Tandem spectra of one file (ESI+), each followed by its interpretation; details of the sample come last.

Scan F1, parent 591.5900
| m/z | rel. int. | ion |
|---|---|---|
| 282.2813 | 3 |  |
| 299.3083 | 3 |  |
| 307.3138 | 44 | C20H39N2+ |
| 308.2974 | 86 | C20H38NO+ |
| 309.3291 | 43 | C20H41N2+ |
| 310.3129 | 86 | C20H40NO+ |
| 325.3240 | 100 | C20H41N2O+ |
| 327.0597 | 5 |  |
| 327.3395 | 100 | C20H43N2O+ |
| 336.3284 | 3 |  |
| 353.3557 | 4 | C22H45N2O+ |
| 573.5764 | 5 | C38H73N2O+ (loss of H2O) |
| 591.5866 | 46 | C38H75N2O2+ (precursor) |
Tentatively N-[2-[[(Z)-octadec-9-enoyl]amino]ethyl]octadecanamide, CCCCCCCCC=CCCCCCCCC(=O)NCCNC(=O)CCCCCCCCCCCCCCCCC or a related isomer (C38H74N2O2, [M+H]+). Likely class: Fatty Acyls. It comes off at 4058 s.
Structure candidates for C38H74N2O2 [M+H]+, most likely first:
  N-[2-[[(Z)-octadec-9-enoyl]amino]ethyl]octadecanamide, CCCCCCCCC=CCCCCCCCC(=O)NCCNC(=O)CCCCCCCCCCCCCCCCC: 0.62
  something else: 0.38

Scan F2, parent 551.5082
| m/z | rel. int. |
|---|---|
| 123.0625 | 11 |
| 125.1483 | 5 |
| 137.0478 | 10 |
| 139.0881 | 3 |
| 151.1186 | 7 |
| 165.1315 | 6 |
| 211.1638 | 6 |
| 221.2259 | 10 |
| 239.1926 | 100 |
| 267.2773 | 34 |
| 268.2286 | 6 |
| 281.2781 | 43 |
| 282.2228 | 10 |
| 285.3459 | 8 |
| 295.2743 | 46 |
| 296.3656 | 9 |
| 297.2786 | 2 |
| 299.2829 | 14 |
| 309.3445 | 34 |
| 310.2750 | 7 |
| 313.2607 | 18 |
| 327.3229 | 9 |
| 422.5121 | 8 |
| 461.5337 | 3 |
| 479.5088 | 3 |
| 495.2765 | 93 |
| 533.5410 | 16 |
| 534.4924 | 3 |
Ion formula C35H67O4+; adduct and structure open. This scan alone may not settle the call. Much of the strong signal is not assigned to this ion. It comes off at 4063 s.

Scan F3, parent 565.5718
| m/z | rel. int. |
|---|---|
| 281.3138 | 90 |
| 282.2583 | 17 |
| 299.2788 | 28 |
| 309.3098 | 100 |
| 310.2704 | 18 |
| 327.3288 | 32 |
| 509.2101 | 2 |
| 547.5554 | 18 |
Ion formula C36H73N2O2+; adduct and structure open. This scan alone may not settle the call. Much of the strong signal is not assigned to this ion. It comes off at 4074 s.

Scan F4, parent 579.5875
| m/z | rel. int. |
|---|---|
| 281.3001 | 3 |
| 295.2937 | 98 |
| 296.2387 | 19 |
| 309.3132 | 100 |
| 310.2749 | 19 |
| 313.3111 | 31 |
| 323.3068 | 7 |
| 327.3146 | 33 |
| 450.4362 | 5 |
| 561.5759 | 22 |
Ion formula C37H75N2O2+; adduct and structure open. This scan alone may not settle the call. It comes off at 4075 s.

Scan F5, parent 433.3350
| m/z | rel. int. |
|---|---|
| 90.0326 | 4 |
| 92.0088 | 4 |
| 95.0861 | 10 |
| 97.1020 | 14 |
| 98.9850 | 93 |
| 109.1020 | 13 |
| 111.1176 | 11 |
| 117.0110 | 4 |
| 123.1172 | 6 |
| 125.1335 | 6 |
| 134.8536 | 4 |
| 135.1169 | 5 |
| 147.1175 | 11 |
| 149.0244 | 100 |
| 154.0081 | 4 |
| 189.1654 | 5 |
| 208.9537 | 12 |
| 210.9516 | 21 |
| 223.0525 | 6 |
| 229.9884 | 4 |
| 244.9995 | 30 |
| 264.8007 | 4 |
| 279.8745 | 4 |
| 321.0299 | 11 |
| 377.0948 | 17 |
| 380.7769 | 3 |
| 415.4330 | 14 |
Low-mass fragments fit 147.1175 C11H15+, 125.1335 C9H17+, 111.1176 C8H15+, 109.1020 C8H13+, 97.1020 C7H13+, 95.0861 C7H11+. It comes off at 4088 s.

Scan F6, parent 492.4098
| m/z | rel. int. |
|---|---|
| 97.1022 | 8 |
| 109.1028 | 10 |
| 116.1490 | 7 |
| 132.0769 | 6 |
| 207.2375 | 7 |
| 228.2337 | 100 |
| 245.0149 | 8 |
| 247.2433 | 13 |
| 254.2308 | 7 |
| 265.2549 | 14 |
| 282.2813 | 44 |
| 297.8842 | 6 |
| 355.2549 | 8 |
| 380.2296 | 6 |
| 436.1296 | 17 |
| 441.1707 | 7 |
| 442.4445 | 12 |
Tentative formulas, best first: C30H54NO4+ 0.63. If right, neutral C30H53NO4, [M+H]+. If C30H54NO4+: fragment formulas: 282.2813 C18H36NO+, 265.2549 C18H33O+, 247.2433 C18H31+, 228.2337 C14H30NO+, 109.1028 C8H13+, 97.1022 C7H13+. It comes off at 4090 s.

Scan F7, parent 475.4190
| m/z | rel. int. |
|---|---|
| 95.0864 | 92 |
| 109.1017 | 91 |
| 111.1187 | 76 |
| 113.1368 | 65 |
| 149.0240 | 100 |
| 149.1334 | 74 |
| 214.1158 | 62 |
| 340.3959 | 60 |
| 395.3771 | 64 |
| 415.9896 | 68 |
Best ion formula, uncertain: C31H55O3+. It comes off at 4096 s.

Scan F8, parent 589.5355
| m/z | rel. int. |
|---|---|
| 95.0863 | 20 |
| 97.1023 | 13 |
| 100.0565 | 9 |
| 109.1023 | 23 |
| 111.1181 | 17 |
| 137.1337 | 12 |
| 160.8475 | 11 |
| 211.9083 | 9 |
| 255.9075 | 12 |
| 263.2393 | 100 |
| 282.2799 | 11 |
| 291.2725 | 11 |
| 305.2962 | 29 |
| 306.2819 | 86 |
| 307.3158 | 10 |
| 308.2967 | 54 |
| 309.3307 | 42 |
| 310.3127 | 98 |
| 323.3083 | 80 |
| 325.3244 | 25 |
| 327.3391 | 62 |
Tentative formulas, best first: C37H69N2O3+ 0.75. If right, neutral C37H68N2O3, [M+H]+. If C37H69N2O3+: peaks explained: 327.3391 C20H43N2O+, 325.3244 C20H41N2O+, 323.3083 C20H39N2O+, 310.3127 C20H40NO+, 308.2967 C20H38NO+, 306.2819 C20H36NO+, 263.2393 C18H31O+, 137.1337 C10H17+, 111.1181 C8H15+, 109.1023 C8H13+, 97.1023 C7H13+, 95.0863 C7H11+. It comes off at 4097 s.

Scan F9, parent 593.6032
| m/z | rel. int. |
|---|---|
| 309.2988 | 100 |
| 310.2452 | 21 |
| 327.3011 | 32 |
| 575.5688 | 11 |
Ion formula C38H77N2O2+; adduct and structure open. This scan alone may not settle the call. Much of the strong signal is not assigned to this ion. It comes off at 4103 s.

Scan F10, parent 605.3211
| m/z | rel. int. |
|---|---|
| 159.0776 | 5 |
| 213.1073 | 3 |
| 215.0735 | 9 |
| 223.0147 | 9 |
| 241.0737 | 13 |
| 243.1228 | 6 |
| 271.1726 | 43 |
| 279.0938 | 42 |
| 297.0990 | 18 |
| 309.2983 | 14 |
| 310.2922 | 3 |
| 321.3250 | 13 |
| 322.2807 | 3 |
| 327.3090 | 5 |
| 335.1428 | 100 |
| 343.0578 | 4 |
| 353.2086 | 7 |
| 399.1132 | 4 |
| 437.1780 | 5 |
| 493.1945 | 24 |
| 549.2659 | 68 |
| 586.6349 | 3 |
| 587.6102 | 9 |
Best ion formula, uncertain: C33H51O6P2+. This scan alone may not settle the call. It comes off at 4111 s.

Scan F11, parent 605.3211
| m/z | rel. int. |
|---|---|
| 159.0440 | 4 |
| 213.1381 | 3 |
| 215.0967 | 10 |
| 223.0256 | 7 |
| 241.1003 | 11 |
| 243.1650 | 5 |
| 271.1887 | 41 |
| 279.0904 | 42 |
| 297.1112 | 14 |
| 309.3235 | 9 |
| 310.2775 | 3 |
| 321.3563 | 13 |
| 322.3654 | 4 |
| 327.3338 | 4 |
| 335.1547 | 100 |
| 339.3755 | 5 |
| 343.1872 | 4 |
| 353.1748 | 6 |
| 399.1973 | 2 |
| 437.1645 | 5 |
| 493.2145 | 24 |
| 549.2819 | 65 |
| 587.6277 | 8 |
Ion formula C33H51O6P2+; adduct and structure open. This scan alone may not settle the call. It comes off at 4112 s.

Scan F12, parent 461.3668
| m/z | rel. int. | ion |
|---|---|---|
| 95.0857 | 10 | C7H11+ |
| 97.1016 | 12 | C7H13+ |
| 103.9609 | 7 |  |
| 133.0807 | 8 |  |
| 149.0246 | 100 | C8H5O3+ |
| 165.1441 | 6 |  |
| 173.1352 | 9 |  |
| 307.2664 | 8 | C20H35O2+ |
| 423.7230 | 8 |  |
Best ion formula, uncertain: C29H49O4+. Likely class: Benzene and substituted derivatives. It comes off at 4117 s.
Structure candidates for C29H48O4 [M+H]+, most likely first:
  2-henicosoxycarbonylbenzoic acid, CCCCCCCCCCCCCCCCCCCCCOC(=O)c1ccccc1C(=O)O: 0.10
  1-O-decyl 2-O-undecyl benzene-1,2-dicarboxylate, CCCCCCCCCCCOC(=O)c1ccccc1C(=O)OCCCCCCCCCC: 0.07
  something else: 0.83

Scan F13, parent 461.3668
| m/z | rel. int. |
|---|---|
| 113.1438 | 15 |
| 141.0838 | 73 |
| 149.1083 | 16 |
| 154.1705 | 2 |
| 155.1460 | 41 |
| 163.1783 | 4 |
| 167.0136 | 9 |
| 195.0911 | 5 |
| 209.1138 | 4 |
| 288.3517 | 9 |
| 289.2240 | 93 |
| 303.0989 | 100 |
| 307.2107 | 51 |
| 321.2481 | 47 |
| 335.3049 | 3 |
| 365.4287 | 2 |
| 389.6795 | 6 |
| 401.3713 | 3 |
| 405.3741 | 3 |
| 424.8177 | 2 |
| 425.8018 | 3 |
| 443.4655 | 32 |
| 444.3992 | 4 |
Best ion formula, uncertain: C29H49O4+. This scan alone may not settle the call. Much of the strong signal is not assigned to this ion. It comes off at 4118 s.

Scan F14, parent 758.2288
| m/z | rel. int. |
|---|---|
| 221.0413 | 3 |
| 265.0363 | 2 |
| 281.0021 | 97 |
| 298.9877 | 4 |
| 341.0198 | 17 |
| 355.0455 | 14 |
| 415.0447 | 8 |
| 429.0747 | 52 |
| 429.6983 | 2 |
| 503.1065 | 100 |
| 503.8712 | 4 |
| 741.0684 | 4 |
Likely siloxane background ion. This scan alone may not settle the call. It comes off at 4123 s.

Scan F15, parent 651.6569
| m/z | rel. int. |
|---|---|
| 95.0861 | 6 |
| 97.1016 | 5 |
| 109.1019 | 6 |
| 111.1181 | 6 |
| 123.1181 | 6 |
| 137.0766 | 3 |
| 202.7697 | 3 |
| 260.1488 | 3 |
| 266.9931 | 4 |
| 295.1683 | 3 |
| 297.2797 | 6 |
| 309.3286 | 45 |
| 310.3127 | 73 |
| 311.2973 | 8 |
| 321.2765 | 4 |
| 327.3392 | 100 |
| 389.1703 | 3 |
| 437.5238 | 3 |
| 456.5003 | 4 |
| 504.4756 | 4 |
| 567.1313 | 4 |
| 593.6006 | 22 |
Low-mass fragments fit 123.1181 C9H15+, 111.1181 C8H15+, 109.1019 C8H13+, 95.0861 C7H11+. Tentative formulas, best first: C40H83N4O2+ 0.31. It comes off at 4124 s.

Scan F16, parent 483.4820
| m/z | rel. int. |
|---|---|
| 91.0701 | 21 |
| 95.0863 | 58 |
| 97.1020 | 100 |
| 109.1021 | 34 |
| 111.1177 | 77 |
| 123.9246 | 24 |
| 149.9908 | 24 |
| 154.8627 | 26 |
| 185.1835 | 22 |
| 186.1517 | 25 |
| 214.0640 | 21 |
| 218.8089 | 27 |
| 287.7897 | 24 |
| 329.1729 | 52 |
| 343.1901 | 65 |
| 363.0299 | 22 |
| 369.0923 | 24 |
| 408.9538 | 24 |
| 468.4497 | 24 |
Low-mass fragments fit 111.1177 C8H15+, 109.1021 C8H13+, 97.1020 C7H13+, 95.0863 C7H11+. It comes off at 4126 s.

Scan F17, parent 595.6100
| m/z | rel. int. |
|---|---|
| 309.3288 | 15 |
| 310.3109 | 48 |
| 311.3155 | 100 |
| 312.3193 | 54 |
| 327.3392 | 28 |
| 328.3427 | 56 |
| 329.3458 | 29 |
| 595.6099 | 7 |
Best ion formula, uncertain: C38H77N2O2+. The selected precursor is its M+2 isotope peak. It comes off at 4128 s.

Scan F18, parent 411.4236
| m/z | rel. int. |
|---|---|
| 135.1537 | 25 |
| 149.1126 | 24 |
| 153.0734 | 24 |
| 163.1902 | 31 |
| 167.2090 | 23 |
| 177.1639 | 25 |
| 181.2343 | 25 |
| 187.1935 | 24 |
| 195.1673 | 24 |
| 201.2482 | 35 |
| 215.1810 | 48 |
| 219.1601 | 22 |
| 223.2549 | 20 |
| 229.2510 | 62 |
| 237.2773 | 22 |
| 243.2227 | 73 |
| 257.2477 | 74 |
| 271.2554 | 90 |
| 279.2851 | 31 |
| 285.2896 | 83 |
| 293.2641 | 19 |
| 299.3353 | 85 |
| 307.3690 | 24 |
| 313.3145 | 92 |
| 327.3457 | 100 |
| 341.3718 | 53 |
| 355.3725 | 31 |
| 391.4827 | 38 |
Best ion formula, uncertain: C27H55O2+. This scan alone may not settle the call. Much of the strong signal is not assigned to this ion. It comes off at 4131 s.

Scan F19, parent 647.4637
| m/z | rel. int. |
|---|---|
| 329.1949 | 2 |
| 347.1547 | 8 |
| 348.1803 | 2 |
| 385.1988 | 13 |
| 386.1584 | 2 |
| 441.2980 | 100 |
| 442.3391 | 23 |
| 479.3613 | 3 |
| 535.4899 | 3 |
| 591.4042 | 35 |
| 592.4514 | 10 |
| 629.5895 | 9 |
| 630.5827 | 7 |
Ion formula C42H64O3P+; adduct and structure open. This scan alone may not settle the call. It comes off at 4139 s.

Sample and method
Sample origin: Mus musculus
Acquired on: LTQ Orbitrap Velos
Preparation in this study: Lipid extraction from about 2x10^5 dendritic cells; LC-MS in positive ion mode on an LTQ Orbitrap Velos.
Sample metadata: material: dendritic cells; method: lipidomics, positive mode, LTQ Orbitrap Velos; time: 24 h; treatment: West Nile virus wild type (WNV-NY)
Data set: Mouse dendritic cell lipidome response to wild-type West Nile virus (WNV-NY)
Keywords: omics, proteomics, West Nile virus
Repository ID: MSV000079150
